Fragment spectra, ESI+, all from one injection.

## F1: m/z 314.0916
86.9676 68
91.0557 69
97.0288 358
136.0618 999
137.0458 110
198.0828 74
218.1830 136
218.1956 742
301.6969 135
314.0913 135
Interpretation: Tentatively Nc1ncnc2c1ncn2C1OC(COCS)C(O)C1O or a related isomer (C11H15N5O4S, [M+H]+). Estimated probability 0.51. Retention 74 s.
Peaks:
- 97.0288 C5H5O2+
- 136.0618 C5H6N5+
- 137.0458 C5H5N4O+
- 314.0913 precursor
Structure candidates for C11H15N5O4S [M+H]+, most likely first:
- 5'-Deoxy-5'-(methylsulfinyl)adenosine, C[S+]([O-])CC1OC(n2cnc3c(N)ncnc32)C(O)C1O, p=18%
- Nc1ncnc2c1ncn2C1OC(COCS)C(O)C1O, p=13%
- CSC1(n2cnc3c(N)ncnc32)OC(CO)C(O)C1O, p=6%
- COC1C(OS)C(CO)OC1n1cnc2c(N)ncnc21, p=6%
- Nc1ncnc2c1ncn2C1OC(CO)C(O)C1OCS, p=4%
- other, p=53%

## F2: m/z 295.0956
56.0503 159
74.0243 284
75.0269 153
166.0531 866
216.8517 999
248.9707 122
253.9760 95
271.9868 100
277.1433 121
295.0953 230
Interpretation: Ion formula C10H19N2O6S+; adduct and structure open. This scan alone may not settle the call. Estimated probability 0.98. Retention 73 s.
Peaks:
- 56.0503 C3H6N+
- 74.0243 C2H4NO2+
- 75.0269 C3H7S+
- 166.0531 C5H12NO3S+
- 295.0953 precursor

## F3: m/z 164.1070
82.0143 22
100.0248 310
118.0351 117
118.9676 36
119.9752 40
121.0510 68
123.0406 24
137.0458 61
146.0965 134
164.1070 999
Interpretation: Likely formula C10H13NO ([M+H]+, ion C10H14NO+). Retention 74 s.

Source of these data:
Study organism: Synechococcus and Environmental
MS platform: Q-Exactive HF
Preparation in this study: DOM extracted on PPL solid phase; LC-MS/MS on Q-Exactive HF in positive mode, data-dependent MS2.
Method: Q-Exactive HF, positive mode, MS2
Data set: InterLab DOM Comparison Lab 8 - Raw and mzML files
